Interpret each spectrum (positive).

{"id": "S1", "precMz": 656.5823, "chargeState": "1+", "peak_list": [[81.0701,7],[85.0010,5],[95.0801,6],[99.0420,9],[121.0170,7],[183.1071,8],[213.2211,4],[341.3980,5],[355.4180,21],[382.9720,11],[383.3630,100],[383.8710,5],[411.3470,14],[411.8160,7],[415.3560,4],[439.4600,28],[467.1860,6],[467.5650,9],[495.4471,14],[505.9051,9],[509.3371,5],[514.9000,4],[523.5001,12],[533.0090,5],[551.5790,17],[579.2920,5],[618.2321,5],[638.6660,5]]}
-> Best ion formula, uncertain: C39H78NO6+. It comes off at 2036 s.

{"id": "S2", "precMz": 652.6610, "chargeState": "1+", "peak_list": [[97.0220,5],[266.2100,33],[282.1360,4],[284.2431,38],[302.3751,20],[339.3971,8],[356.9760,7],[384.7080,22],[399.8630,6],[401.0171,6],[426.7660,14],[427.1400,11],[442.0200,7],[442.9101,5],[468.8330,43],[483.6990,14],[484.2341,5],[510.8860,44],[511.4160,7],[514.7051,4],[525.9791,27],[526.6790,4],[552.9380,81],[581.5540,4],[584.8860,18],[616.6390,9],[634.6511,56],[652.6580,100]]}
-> Best ion formula, uncertain: C42H86NO3+. Some main peaks are unassigned, so the spectrum may be mixed. It comes off at 2059 s.

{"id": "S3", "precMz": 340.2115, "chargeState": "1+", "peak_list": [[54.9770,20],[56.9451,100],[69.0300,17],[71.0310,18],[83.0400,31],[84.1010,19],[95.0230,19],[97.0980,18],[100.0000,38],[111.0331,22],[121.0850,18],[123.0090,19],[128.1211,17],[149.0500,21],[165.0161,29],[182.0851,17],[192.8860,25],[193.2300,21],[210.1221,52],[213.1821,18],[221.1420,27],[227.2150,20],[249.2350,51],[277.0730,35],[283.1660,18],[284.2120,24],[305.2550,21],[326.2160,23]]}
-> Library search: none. Formula: undetermined. It comes off at 2047 s.

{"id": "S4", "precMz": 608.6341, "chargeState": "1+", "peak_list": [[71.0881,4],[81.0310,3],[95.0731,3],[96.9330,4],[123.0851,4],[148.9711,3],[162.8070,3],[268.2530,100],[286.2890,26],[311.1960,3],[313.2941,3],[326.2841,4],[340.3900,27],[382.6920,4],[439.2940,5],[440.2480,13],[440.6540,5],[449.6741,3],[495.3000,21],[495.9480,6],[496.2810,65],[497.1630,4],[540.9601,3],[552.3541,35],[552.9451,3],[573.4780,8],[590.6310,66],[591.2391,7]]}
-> Best ion formula, uncertain: C40H82NO2+. Some main peaks are unassigned, so the spectrum may be mixed. It comes off at 2057 s.

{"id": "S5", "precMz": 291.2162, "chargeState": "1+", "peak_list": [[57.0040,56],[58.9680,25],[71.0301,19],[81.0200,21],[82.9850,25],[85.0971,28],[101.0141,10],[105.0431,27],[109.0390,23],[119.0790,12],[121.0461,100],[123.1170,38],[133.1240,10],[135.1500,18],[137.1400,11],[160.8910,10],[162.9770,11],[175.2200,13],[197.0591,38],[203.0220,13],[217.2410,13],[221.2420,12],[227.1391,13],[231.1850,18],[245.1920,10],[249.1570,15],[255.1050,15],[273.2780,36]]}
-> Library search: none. Formula: undetermined. It comes off at 2065 s.

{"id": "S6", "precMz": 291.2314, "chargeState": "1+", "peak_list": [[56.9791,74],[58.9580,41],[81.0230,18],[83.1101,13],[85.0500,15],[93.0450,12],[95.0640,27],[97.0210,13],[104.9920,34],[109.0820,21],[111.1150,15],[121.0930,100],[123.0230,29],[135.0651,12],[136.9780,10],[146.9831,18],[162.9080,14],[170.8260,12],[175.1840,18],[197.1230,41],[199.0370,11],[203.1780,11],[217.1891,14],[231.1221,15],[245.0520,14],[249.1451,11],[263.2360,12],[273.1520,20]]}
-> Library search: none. Formula: undetermined. Precursor loses CO to 263.2360. It comes off at 2048 s.

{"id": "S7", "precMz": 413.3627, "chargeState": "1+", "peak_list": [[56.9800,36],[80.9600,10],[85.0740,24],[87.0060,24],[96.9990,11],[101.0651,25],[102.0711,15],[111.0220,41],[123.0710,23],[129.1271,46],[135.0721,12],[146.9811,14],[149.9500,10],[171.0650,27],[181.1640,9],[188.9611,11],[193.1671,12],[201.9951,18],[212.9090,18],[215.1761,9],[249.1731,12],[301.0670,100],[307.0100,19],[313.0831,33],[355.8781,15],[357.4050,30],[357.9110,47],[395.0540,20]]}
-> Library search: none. Formula: undetermined. It comes off at 2061 s.

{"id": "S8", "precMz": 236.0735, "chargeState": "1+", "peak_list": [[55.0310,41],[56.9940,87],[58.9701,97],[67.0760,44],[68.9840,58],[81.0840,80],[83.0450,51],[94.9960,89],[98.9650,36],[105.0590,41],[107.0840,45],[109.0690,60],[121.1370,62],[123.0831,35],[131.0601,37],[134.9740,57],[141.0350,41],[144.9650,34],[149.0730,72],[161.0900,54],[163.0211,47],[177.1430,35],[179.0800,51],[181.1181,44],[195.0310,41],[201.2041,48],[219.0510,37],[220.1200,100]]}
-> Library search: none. Formula: undetermined. It comes off at 2043 s.

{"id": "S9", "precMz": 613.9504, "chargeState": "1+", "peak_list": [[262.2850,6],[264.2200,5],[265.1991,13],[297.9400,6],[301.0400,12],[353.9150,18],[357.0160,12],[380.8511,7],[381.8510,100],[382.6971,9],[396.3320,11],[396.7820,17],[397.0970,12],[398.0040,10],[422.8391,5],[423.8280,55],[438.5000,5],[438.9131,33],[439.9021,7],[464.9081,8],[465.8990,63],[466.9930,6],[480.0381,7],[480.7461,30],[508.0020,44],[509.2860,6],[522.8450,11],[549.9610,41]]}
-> Reads as inorganic or metal-containing ion. It comes off at 2033 s.

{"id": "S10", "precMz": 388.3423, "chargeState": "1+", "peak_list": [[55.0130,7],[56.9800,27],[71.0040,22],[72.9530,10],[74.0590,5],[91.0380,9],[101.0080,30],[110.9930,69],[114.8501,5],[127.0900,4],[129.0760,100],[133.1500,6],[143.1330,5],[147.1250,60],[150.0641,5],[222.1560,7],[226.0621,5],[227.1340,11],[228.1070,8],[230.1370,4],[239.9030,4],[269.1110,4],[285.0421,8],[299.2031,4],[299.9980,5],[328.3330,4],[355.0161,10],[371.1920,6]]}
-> Best ion formula, uncertain: C22H46NO4+. Some main peaks are unassigned, so the spectrum may be mixed. It comes off at 2062 s.

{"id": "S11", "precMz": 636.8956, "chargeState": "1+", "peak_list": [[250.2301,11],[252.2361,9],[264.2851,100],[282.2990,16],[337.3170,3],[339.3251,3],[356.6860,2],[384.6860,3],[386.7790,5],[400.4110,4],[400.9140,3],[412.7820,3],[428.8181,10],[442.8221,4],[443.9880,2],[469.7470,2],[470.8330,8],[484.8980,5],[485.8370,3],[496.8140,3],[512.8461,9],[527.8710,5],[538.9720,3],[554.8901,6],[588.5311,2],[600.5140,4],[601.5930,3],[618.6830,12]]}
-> Reads as inorganic or metal-containing ion. It comes off at 2058 s.

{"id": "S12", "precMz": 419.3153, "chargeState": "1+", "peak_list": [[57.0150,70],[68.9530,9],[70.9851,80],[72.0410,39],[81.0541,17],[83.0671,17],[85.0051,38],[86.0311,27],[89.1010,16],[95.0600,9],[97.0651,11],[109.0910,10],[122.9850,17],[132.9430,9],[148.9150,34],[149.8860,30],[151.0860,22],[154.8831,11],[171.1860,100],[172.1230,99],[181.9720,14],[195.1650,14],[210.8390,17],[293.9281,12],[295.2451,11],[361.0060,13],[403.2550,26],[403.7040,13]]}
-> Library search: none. Formula: undetermined. It comes off at 2052 s.

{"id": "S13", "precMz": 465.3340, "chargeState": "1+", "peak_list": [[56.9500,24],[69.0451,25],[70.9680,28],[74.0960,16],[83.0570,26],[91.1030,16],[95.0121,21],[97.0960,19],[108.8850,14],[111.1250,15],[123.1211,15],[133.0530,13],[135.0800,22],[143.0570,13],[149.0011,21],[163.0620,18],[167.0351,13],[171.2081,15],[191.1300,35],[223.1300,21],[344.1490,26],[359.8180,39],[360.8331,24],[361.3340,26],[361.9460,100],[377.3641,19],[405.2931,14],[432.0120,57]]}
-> Best ion formula, uncertain: C26H50KO4+. Another ion of the same compound would help confirm this. Some main peaks are unassigned, so the spectrum may be mixed. It comes off at 2056 s.

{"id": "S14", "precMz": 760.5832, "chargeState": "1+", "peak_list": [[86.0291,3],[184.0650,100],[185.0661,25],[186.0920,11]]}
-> Best ion formula, uncertain: C42H83NO8P+. This scan alone may not settle the call. It comes off at 2057 s.

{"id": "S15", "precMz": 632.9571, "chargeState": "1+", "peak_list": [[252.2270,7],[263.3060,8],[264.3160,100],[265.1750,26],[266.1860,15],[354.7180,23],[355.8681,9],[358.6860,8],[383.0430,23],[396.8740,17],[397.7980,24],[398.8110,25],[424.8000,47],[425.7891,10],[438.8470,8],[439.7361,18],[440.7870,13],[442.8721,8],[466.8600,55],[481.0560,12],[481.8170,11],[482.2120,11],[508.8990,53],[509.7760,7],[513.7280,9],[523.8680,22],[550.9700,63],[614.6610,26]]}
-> Reads as inorganic or metal-containing ion. It comes off at 2045 s.

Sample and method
Organism: Homo sapiens
MS platform: Orbitrap Eclipse
Run details: method: MS/MS in quadrupole linear ion trap; material: plasma (NIST SRM 1950 reference material)
Dataset: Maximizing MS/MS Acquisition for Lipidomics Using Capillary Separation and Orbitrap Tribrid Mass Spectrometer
Tags: lipidomics, nanoLC, tribrid instrument
MassIVE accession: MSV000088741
